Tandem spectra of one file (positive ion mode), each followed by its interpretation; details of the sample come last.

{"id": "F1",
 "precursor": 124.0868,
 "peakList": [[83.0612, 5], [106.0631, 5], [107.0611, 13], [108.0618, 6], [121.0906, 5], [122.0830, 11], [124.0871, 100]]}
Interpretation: Ion formula C6H10N3+; adduct and structure open. A better scan would help confirm this. tR 12.1 min.

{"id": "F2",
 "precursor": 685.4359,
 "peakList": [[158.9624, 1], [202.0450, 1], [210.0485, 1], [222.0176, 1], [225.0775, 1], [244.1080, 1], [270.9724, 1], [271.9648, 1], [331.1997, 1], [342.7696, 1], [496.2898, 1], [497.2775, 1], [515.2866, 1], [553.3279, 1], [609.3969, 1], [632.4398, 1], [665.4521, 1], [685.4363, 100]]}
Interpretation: Tentative composition C42H63NaO4P+. A better scan would help confirm this. tR 10.7 min.

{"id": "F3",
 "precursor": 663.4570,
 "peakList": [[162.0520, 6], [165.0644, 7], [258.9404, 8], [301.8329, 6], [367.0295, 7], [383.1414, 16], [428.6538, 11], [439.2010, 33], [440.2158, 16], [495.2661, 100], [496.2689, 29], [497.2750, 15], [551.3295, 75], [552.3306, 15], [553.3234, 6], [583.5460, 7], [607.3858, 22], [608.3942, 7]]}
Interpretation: [M+H]+ of C42H63O4P, probably Tris(2,4-di-tert-butylphenyl)phosphate, CC(C)(C)c1ccc(OP(=O)(Oc2ccc(C(C)(C)C)cc2C(C)(C)C)Oc2ccc(C(C)(C)C)cc2C(C)(C)C)c(C(C)(C)C)c1. Estimated probability 0.81. tR 10.8 min.
Possible structures for C42H63O4P [M+H]+ (probability): Tris(2,4-di-tert-butylphenyl)phosphate, CC(C)(C)c1ccc(OP(=O)(Oc2ccc(C(C)(C)C)cc2C(C)(C)C)Oc2ccc(C(C)(C)C)cc2C(C)(C)C)c(C(C)(C)C)c1: 0.81 | something else: 0.19

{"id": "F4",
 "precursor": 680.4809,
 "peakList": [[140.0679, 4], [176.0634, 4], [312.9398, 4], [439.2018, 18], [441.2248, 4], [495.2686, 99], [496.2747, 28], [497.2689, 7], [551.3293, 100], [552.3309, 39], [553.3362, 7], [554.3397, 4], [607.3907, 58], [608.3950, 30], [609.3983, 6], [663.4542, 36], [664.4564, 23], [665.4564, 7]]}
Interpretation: Peaks explained: 663.4542 C42H64O4P+, 607.3907 C38H56O4P+, 551.3293 C34H48O4P+. [M+NH4]+ of C42H63O4P, probably Tris(2,4-di-tert-butylphenyl)phosphate, CC(C)(C)c1ccc(OP(=O)(Oc2ccc(C(C)(C)C)cc2C(C)(C)C)Oc2ccc(C(C)(C)C)cc2C(C)(C)C)c(C(C)(C)C)c1. tR 10.8 min.

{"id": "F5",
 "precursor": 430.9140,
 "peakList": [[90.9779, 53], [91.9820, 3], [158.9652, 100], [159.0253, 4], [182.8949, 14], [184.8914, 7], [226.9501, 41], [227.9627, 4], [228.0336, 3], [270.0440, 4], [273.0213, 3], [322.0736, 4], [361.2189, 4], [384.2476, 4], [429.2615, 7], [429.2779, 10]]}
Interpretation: Likely salt cluster ion: C6H6O12Na7+. Estimated probability 0.84. tR 12.1 min.

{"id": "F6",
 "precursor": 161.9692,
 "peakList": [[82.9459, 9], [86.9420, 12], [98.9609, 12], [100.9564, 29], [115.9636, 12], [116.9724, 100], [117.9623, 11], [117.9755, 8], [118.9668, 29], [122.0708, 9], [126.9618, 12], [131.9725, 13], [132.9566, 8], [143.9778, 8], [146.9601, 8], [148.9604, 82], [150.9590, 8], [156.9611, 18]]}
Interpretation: Reads as inorganic or metal-containing ion. Estimated probability 0.65. tR 12.2 min.

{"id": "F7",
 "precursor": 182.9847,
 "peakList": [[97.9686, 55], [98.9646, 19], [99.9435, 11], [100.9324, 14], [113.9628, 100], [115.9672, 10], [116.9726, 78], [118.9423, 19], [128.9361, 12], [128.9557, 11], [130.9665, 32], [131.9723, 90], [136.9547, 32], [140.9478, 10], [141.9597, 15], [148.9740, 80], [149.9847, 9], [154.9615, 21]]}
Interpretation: Reads as inorganic or metal-containing ion. Estimated probability 0.80. tR 12.4 min.

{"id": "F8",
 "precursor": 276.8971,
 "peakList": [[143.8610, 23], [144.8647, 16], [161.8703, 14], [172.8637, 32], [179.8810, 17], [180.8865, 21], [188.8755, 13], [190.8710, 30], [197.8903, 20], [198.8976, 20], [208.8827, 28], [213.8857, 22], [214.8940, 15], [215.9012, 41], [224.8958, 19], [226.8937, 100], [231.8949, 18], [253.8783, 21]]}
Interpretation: Reads as inorganic or metal-containing ion. Estimated probability 0.80. tR 12.5 min.

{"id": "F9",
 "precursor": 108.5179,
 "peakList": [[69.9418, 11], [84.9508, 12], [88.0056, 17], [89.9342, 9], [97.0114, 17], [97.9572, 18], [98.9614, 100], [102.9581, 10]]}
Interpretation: Reads as inorganic or metal-containing ion. Estimated probability 0.80. tR 12.2 min.

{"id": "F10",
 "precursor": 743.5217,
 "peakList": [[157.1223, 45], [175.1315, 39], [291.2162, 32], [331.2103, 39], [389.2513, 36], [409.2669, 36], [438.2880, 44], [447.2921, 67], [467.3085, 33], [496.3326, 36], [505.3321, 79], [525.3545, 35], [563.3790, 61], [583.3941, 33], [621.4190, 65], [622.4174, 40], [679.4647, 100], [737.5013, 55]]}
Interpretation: Low-mass fragments fit 157.1223 C9H17O2+. tR 11.1 min.

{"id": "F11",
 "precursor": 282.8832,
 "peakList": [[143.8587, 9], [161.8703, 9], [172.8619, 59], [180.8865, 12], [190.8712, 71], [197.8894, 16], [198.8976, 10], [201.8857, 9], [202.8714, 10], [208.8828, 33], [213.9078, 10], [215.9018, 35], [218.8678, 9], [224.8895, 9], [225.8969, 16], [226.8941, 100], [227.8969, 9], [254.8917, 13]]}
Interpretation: Reads as inorganic or metal-containing ion. Estimated probability 0.80. tR 12.5 min.

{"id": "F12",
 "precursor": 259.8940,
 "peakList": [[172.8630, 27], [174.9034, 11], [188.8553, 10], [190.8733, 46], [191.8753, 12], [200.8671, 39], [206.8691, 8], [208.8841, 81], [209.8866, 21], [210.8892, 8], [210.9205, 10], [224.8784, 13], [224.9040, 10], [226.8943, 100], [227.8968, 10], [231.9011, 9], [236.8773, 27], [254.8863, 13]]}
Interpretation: Reads as inorganic or metal-containing ion. Estimated probability 0.80. tR 12.2 min.

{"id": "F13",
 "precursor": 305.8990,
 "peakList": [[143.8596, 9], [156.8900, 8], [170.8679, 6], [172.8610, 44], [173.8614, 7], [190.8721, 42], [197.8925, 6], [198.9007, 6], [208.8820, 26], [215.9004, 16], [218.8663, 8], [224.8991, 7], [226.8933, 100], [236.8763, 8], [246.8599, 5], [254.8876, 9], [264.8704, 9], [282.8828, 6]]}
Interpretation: Reads as inorganic or metal-containing ion. Estimated probability 0.80. tR 12.3 min.

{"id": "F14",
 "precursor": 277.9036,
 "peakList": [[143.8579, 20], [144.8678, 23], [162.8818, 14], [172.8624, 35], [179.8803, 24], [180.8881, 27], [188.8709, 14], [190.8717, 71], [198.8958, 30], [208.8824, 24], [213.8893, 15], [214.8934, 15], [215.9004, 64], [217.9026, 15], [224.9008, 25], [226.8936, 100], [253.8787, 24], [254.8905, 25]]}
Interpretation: Reads as inorganic or metal-containing ion. Estimated probability 0.80. tR 12.4 min.

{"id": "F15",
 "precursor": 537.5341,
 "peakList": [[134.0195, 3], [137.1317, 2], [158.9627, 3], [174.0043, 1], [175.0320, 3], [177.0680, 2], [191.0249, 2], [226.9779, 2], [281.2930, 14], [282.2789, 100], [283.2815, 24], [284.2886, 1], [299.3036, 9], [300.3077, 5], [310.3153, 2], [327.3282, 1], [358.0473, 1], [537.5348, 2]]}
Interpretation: Ion C34H69N2O2+, likely [M+H]+ of C34H68N2O2; structure open. A better scan would help confirm this. Estimated probability 0.93. tR 11.2 min.
Possible structures for C34H68N2O2 [M+H]+ (probability): N-[2-(hexadecanoylamino)ethyl]hexadecanamide, CCCCCCCCCCCCCCCC(=O)NCCNC(=O)CCCCCCCCCCCCCCC: 0.45 | something else: 0.55

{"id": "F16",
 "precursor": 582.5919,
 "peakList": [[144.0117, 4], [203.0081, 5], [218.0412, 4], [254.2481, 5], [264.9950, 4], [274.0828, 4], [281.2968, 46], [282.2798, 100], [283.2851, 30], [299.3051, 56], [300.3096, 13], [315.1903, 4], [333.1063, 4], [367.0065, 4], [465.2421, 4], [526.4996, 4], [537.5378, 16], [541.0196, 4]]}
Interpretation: Tentatively N-[2-(hexadecanoylamino)ethyl]octadecanamide, CCCCCCCCCCCCCCCCCC(=O)NCCNC(=O)CCCCCCCCCCCCCCC or a related isomer (C36H72N2O2, [M+NH4]+). A better scan would help confirm this. Estimated probability 0.67. tR 11.2 min.
Possible structures for C36H72N2O2 [M+NH4]+ (probability): N-[2-(hexadecanoylamino)ethyl]octadecanamide, CCCCCCCCCCCCCCCCCC(=O)NCCNC(=O)CCCCCCCCCCCCCCC: 0.67 | something else: 0.33

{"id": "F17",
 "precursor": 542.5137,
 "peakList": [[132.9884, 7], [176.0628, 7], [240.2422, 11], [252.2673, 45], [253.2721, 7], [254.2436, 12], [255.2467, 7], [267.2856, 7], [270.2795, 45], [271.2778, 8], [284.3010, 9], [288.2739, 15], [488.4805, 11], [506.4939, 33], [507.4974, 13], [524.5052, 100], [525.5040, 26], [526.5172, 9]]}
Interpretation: Ion C33H68NO4+, likely [M+H]+ of C33H67NO4; structure open. A better scan would help confirm this. Estimated probability 0.93. tR 9.8 min.

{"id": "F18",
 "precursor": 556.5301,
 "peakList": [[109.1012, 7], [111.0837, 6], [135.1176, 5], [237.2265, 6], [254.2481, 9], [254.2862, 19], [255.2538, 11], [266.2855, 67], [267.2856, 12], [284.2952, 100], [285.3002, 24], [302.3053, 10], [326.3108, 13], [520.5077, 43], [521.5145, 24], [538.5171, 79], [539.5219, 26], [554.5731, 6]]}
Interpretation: Ion C34H70NO4+, likely [M+H]+ of C34H69NO4; structure open. A better scan would help confirm this. Estimated probability 0.84. tR 10.1 min.

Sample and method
Source: Mus musculus
Mass spectrometer: impact
Run details: material: caecum tissue; extract: methanol-water (1:1); health: healthy; method: C18 RP-UHPLC, Bruker Maxis Impact, positive ESI
Project: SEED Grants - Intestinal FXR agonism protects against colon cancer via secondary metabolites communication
